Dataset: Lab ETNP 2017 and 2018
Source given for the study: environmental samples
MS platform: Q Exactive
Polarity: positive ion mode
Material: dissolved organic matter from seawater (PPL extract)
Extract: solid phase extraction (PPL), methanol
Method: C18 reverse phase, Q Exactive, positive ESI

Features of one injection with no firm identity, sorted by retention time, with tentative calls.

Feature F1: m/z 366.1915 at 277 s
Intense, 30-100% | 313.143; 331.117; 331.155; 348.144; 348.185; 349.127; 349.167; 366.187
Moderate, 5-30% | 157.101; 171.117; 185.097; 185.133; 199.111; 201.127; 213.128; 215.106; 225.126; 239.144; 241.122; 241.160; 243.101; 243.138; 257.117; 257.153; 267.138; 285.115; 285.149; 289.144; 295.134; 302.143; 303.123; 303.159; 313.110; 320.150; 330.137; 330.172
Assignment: Mass differences fit H2O + NH3 to 331.155. Small ions: 171.117 C13H15+, 157.101 C12H13+. Formula: undetermined. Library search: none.

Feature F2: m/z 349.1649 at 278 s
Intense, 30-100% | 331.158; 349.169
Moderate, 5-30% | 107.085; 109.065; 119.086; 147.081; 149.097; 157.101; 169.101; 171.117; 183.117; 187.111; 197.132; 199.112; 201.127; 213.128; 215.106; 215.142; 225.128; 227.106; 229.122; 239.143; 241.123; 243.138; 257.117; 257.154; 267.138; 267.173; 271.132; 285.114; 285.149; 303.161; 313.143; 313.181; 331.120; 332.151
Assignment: Mass differences fit 2 H2O to 313.143, CH2O2 + H2O to 285.149, C6H10O5 to 187.111, C6H12O6 to 169.101. Small ions: 171.117 C13H15+, 169.101 C13H13+, 157.101 C12H13+, 119.086 C9H11+, 109.065 C7H9O+, 107.085 C8H11+. Formula: undetermined. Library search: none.

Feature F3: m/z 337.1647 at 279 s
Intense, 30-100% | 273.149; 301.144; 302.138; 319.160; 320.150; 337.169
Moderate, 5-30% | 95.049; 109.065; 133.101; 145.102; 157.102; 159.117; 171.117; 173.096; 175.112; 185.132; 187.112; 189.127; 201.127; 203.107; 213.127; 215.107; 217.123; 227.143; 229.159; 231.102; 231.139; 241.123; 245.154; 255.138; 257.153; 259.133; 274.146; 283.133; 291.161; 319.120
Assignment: Mass differences fit 2 H2O to 301.144, CH2O2 + H2O to 273.149, C6H10O5 to 175.112, C6H12O6 to 157.102. Small ions: 171.117 C13H15+, 159.117 C12H15+, 157.102 C12H13+, 145.102 C11H13+, 133.101 C10H13+, 109.065 C7H9O+, 95.049 C6H7O+. Formula: undetermined. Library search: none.

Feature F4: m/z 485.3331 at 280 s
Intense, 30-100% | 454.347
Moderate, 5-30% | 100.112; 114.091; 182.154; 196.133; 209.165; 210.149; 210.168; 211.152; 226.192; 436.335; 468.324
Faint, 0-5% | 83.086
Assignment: Best ion formula, uncertain: C24H45N4O6+. This scan alone may not settle the call. Much of the strong signal is not assigned to this ion.

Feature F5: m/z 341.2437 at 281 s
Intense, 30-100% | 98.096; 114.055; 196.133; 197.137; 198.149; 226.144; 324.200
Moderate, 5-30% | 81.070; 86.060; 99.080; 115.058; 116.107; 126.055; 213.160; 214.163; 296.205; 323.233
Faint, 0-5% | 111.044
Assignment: Likely formula C18H32N2O4 ([M+H]+, ion C18H33N2O4+). (p = 0.76).
Annotated peaks: m/z 323.233 C18H31N2O3+ (H2O lost); m/z 226.144 C12H20NO3+; m/z 213.160 C11H21N2O2+; m/z 198.149 C11H20NO2+; m/z 196.133 C11H18NO2+; m/z 126.055 C6H8NO2+; m/z 116.107 C6H14NO+; m/z 114.055 C5H8NO2+; m/z 111.044 C6H7O2+; m/z 99.080 C6H11O+; m/z 98.096 C6H12N+; m/z 86.060 C4H8NO+; m/z 81.070 C6H9+

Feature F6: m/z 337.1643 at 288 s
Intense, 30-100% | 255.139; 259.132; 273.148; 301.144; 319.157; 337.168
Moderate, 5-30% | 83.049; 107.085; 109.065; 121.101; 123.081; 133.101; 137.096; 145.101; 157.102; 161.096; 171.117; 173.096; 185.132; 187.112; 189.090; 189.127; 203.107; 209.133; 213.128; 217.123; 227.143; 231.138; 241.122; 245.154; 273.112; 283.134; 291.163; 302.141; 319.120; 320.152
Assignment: Mass differences fit 2 H2O to 301.144, CH2O2 + H2O to 273.148, C6H12O6 to 157.102. Small ions: 171.117 C13H15+, 157.102 C12H13+, 145.101 C11H13+, 137.096 C9H13O+, 133.101 C10H13+, 123.081 C8H11O+, 121.101 C9H13+, 109.065 C7H9O+, 107.085 C8H11+, 83.049 C5H7O+. Formula: undetermined. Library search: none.

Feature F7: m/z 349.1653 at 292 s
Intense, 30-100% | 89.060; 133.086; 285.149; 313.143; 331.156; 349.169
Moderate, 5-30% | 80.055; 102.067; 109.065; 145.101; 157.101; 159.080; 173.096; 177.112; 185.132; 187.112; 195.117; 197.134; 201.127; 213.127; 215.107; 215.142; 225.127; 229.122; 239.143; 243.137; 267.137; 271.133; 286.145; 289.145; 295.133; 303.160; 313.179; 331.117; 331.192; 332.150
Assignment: Mass differences fit H2O to 331.156, 2 H2O to 313.143, CH2O2 to 303.160, CH2O2 + H2O to 285.149. Small ions: 157.101 C12H13+, 145.101 C11H13+, 133.086 C6H13O3+, 109.065 C7H9O+, 89.060 C4H9O2+. Formula: undetermined. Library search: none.

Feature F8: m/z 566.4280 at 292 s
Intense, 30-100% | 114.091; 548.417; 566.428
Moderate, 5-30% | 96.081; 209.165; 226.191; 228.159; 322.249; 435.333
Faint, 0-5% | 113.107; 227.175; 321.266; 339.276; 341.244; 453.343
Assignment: Tentatively O=C1CCCCCNC(=O)CCCCCNC(=O)CCCCCNC(=O)CCCCCNC(=O)CCCCCN1 (C30H55N5O5, [M+H]+). (p = 0.58).
Candidates for C30H55N5O5 [M+H]+, with the chance of each: O=C1CCCCCNC(=O)CCCCCNC(=O)CCCCCNC(=O)CCCCCNC(=O)CCCCCN1 0.58; other 0.42
Annotated peaks: m/z 566.428 C30H56N5O5+ precursor; m/z 548.417 C30H54N5O4+ (H2O lost); m/z 453.343 C24H45N4O4+; m/z 435.333 C24H43N4O3+; m/z 341.244 C18H33N2O4+; m/z 339.276 C18H35N4O2+; m/z 322.249 C18H32N3O2+; m/z 228.159 C12H22NO3+; m/z 227.175 C12H23N2O2+; m/z 226.191 C12H24N3O+; m/z 209.165 C12H21N2O+; m/z 114.091 C6H12NO+; m/z 113.107 C6H13N2+; m/z 96.081 C6H10N+

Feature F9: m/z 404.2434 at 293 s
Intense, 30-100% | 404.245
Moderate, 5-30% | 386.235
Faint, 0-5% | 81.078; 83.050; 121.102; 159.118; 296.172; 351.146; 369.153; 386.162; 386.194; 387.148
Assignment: Best ion formula, uncertain: C23H34NO5+. This scan alone may not settle the call.

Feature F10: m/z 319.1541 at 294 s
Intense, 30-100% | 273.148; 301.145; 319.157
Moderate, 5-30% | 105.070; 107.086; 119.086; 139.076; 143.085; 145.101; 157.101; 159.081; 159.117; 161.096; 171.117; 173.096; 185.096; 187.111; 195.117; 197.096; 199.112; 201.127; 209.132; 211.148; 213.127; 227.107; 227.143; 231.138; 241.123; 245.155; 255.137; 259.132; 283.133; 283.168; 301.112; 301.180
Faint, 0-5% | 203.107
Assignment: Mass differences fit 2 H2O to 283.133, CH2O2 to 273.148, C2H4O2 to 259.132, CH2O2 + H2O to 255.137. Small ions: 171.117 C13H15+, 159.117 C12H15+, 157.101 C12H13+, 145.101 C11H13+, 143.085 C11H11+, 139.076 C8H11O2+, 119.086 C9H11+, 107.086 C8H11+, 105.070 C8H9+. Formula: undetermined. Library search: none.

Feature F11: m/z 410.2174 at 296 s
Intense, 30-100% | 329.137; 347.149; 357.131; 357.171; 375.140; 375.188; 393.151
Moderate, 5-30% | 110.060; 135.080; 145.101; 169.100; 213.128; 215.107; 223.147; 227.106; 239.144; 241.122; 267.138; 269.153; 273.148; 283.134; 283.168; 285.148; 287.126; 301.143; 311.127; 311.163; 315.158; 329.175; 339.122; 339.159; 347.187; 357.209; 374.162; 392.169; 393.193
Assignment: Likely formula C21H28O7 ([M+NH4]+, ion C21H32NO7+).

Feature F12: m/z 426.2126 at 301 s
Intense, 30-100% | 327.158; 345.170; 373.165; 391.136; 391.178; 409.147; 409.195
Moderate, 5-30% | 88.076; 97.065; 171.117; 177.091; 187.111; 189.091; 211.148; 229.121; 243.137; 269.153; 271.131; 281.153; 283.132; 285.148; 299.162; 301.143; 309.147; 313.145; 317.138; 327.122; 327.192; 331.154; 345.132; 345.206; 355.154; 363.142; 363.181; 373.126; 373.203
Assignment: Likely formula C21H28O8 ([M+NH4]+, ion C21H32NO8+). (p = 0.95).
Annotated peaks: m/z 373.165 C21H25O6+ (2 H2O + NH3 lost); m/z 363.181 C20H27O6+ (CH5NO2 lost); m/z 363.142 C19H23O7+ (C2H9NO lost); m/z 355.154 C21H23O5+ (H9NO3 lost); m/z 345.170 C20H25O5+ (CH7NO3 lost); m/z 345.132 C19H21O6+ (C2H11NO2 lost); m/z 331.154 C19H23O5+ (C2H9NO3 lost); m/z 327.158 C20H23O4+ (CH9NO4 lost); m/z 327.122 C19H19O5+ (C2H13NO3 lost); m/z 317.138 C18H21O5+; m/z 309.147 C20H21O3+; m/z 301.143 C18H21O4+; m/z 285.148 C18H21O3+; m/z 283.132 C18H19O3+; m/z 281.153 C19H21O2+; m/z 269.153 C18H21O2+; m/z 243.137 C16H19O2+; m/z 211.148 C16H19+; m/z 189.091 C12H13O2+; m/z 187.111 C13H15O+; m/z 177.091 C11H13O2+; m/z 171.117 C13H15+; m/z 97.065 C6H9O+

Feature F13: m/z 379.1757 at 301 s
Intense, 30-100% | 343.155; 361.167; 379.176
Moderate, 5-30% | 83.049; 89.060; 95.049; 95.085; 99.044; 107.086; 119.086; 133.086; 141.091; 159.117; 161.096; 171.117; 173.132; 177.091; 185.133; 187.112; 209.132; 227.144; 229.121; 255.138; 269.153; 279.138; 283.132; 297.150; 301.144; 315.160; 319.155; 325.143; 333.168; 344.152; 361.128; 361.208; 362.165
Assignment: Likely formula C20H26O7 ([M+H]+, ion C20H27O7+). (p = 0.97).
Candidates for C20H26O7 [M+H]+, with the chance of each: Chaparrinone, CC1=CC(=O)C(O)C2(C)C1CC1OC(=O)CC3C(C)C(O)C4(O)OCC13C42 0.07; CC1CC(C)(O)C(=O)C2CC3C(O)C4(C)OC25C(C(=O)OC35CC4C)C1=O 0.03; other 0.90
Annotated peaks: m/z 379.176 C20H27O7+ precursor; m/z 343.155 C20H23O5+ (2 H2O lost); m/z 325.143 C20H21O4+ (3 H2O lost); m/z 315.160 C19H23O4+ (CH2O2 + H2O lost); m/z 301.144 C18H21O4+ (C2H6O3 lost); m/z 283.132 C18H19O3+ (C2H8O4 lost); m/z 279.138 C19H19O2+; m/z 269.153 C18H21O2+; m/z 255.138 C17H19O2+; m/z 227.144 C16H19O+; m/z 209.132 C16H17+; m/z 187.112 C13H15O+; m/z 185.133 C14H17+; m/z 177.091 C11H13O2+; m/z 173.132 C13H17+; m/z 171.117 C13H15+; m/z 161.096 C11H13O+; m/z 159.117 C12H15+; m/z 141.091 C8H13O2+; m/z 133.086 C6H13O3+; m/z 119.086 C9H11+; m/z 107.086 C8H11+; m/z 99.044 C5H7O2+; m/z 95.085 C7H11+; m/z 95.049 C6H7O+; m/z 89.060 C4H9O2+; m/z 83.049 C5H7O+

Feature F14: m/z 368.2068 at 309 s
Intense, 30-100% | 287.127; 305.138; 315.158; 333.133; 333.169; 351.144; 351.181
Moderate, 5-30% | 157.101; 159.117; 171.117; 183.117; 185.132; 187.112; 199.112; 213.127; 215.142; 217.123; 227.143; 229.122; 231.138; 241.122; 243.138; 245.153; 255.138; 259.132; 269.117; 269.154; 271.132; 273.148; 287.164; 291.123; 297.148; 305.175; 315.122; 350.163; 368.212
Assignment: Likely formula C19H26O6 ([M+NH4]+, ion C19H30NO6+). (p = 0.96).
Annotated peaks: m/z 351.181 C19H27O6+ (NH3 lost); m/z 333.169 C19H25O5+ (H2O + NH3 lost); m/z 315.158 C19H23O4+ (2 H2O + NH3 lost); m/z 305.175 C18H25O4+ (CH5NO2 lost); m/z 305.138 C17H21O5+ (C2H9NO lost); m/z 297.148 C19H21O3+ (H9NO3 lost); m/z 291.123 C16H19O5+ (C3H11NO lost); m/z 287.164 C18H23O3+ (CH7NO3 lost); m/z 287.127 C17H19O4+ (C2H11NO2 lost); m/z 273.148 C17H21O3+ (C2H9NO3 lost); m/z 271.132 C17H19O3+ (C2H11NO3 lost); m/z 269.154 C18H21O2+ (CH9NO4 lost); m/z 269.117 C17H17O3+ (C2H13NO3 lost); m/z 259.132 C16H19O3+; m/z 255.138 C17H19O2+; m/z 245.153 C16H21O2+; m/z 243.138 C16H19O2+; m/z 241.122 C16H17O2+; m/z 231.138 C15H19O2+; m/z 227.143 C16H19O+; m/z 217.123 C14H17O2+; m/z 215.142 C15H19O+; m/z 199.112 C14H15O+; m/z 187.112 C13H15O+; m/z 185.132 C14H17+; m/z 183.117 C14H15+; m/z 171.117 C13H15+; m/z 159.117 C12H15+; m/z 157.101 C12H13+

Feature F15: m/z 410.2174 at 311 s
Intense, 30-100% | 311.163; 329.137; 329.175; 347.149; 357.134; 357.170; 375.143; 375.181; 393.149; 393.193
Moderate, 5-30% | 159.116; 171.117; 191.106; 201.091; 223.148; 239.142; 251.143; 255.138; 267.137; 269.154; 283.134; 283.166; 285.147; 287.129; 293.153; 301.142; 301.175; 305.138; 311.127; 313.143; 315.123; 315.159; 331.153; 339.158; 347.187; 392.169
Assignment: Likely formula C21H28O7 ([M+NH4]+, ion C21H32NO7+). (p = 0.94).
Annotated peaks: m/z 375.181 C21H27O6+ (H2O + NH3 lost); m/z 357.170 C21H25O5+ (2 H2O + NH3 lost); m/z 347.149 C19H23O6+ (C2H9NO lost); m/z 339.158 C21H23O4+ (H9NO3 lost); m/z 331.153 C19H23O5+ (C2H9NO2 lost); m/z 329.175 C20H25O4+ (CH7NO3 lost); m/z 329.137 C19H21O5+ (C2H11NO2 lost); m/z 315.159 C19H23O4+ (C2H9NO3 lost); m/z 315.123 C18H19O5+ (C3H13NO2 lost); m/z 313.143 C19H21O4+ (C2H11NO3 lost); m/z 311.163 C20H23O3+ (CH9NO4 lost); m/z 311.127 C19H19O4+ (C2H13NO3 lost); m/z 305.138 C17H21O5+; m/z 301.142 C18H21O4+; m/z 293.153 C20H21O2+; m/z 283.134 C18H19O3+; m/z 269.154 C18H21O2+; m/z 267.137 C18H19O2+; m/z 251.143 C18H19O+; m/z 223.148 C17H19+; m/z 201.091 C13H13O2+; m/z 191.106 C12H15O2+; m/z 171.117 C13H15+; m/z 159.116 C12H15+
